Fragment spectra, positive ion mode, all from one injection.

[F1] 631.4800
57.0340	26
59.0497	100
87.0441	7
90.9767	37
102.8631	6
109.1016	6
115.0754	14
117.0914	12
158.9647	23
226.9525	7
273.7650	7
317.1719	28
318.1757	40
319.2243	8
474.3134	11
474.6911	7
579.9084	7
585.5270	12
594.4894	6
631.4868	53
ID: Low-mass fragments fit 109.1016 C8H13+, 87.0441 C4H7O2+, 59.0497 C3H7O+, 57.0340 C3H5O+. Eluted at 396 s.

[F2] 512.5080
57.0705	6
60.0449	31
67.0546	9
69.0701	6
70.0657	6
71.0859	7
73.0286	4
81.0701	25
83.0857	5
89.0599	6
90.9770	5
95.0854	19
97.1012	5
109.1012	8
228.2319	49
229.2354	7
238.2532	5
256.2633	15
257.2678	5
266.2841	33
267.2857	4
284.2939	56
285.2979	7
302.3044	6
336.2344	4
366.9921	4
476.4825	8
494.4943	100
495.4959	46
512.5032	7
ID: Tentatively the lipid Cer 32:0;O2 (C32H65NO3, [M+H]+). Eluted at 401 s.
Peaks: 57.0705: C4H9+; 60.0449: C2H6NO+; 67.0546: C5H7+; 69.0701: C5H9+; 70.0657: C4H8N+; 71.0859: C5H11+; 73.0286: C3H5O2+; 81.0701: C6H9+; 83.0857: C6H11+; 95.0854: C7H11+; 97.1012: C7H13+; 109.1012: C8H13+; 228.2319: C14H30NO+; 238.2532: C16H32N+; 256.2633: C16H34NO+; 266.2841: C18H36N+; 284.2939: C18H38NO+; 302.3044: C18H40NO2+; 476.4825: C32H62NO+ loss of 2 H2O; 494.4943: C32H64NO2+ loss of H2O; 512.5032: precursor

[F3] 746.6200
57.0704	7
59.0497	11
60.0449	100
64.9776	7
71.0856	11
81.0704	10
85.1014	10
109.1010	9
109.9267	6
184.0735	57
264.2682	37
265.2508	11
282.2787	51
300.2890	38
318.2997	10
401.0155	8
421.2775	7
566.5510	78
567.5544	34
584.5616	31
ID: Low-mass fragments fit 109.1010 C8H13+, 85.1014 C6H13+, 81.0704 C6H9+, 71.0856 C5H11+, 60.0449 C2H6NO+, 59.0497 C3H7O+, 57.0704 C4H9+. Eluted at 387 s.

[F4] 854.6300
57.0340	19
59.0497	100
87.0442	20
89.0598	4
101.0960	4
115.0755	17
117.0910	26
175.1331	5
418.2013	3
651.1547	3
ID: Low-mass fragments fit 87.0442 C4H7O2+, 59.0497 C3H7O+, 57.0340 C3H5O+. Eluted at 378 s.

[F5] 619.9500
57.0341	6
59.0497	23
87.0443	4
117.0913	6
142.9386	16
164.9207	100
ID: Low-mass fragments fit 59.0497 C3H7O+, 57.0341 C3H5O+. Eluted at 443 s.

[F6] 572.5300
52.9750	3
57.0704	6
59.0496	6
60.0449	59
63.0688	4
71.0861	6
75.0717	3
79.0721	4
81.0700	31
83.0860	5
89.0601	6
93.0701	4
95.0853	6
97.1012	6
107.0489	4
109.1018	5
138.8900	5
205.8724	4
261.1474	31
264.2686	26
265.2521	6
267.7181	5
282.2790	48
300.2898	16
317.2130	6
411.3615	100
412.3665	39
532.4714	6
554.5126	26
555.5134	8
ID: Low-mass fragments fit 109.1018 C8H13+, 97.1012 C7H13+, 95.0853 C7H11+, 89.0601 C4H9O2+, 83.0860 C6H11+, 81.0700 C6H9+, 71.0861 C5H11+, 60.0449 C2H6NO+, 59.0496 C3H7O+, 57.0704 C4H9+. Eluted at 384 s.

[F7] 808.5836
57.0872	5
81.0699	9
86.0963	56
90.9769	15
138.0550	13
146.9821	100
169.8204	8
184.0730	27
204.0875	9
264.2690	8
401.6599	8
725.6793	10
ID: Ion C44H84NNaO8P+, likely [M+Na]+ of C44H84NO8P; structure open. Eluted at 463 s.
Peaks: 81.0699: C6H9+; 86.0963: C5H12N+; 138.0550: C7H8NO2+; 146.9821: C2H5NaO4P+; 204.0875: C8H14NO5+; 264.2690: C18H34N+

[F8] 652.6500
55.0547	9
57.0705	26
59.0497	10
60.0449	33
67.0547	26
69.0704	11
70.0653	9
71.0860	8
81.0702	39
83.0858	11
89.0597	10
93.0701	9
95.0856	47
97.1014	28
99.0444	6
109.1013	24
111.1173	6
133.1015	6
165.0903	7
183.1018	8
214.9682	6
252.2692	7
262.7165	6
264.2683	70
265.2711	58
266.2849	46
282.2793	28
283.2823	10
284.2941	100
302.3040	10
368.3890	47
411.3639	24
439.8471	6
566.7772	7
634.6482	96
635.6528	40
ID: Low-mass fragments fit 133.1015 C10H13+, 111.1173 C8H15+, 109.1013 C8H13+, 97.1014 C7H13+, 95.0856 C7H11+, 93.0701 C7H9+, 89.0597 C4H9O2+, 83.0858 C6H11+, 81.0702 C6H9+, 71.0860 C5H11+, 70.0653 C4H8N+, 69.0704 C5H9+, 67.0547 C5H7+, 60.0449 C2H6NO+, 59.0497 C3H7O+, 57.0705 C4H9+, 55.0547 C4H7+. Eluted at 360 s.

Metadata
Organism or sample type: Homo sapiens
Mass spectrometer: Q Exactive
Study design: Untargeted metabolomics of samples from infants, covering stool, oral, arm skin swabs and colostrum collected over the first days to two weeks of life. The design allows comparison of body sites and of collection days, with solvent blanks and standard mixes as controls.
Time: day 3
Material: feces
Method: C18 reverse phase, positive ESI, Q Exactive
Extract: ethanol-water (9:1)
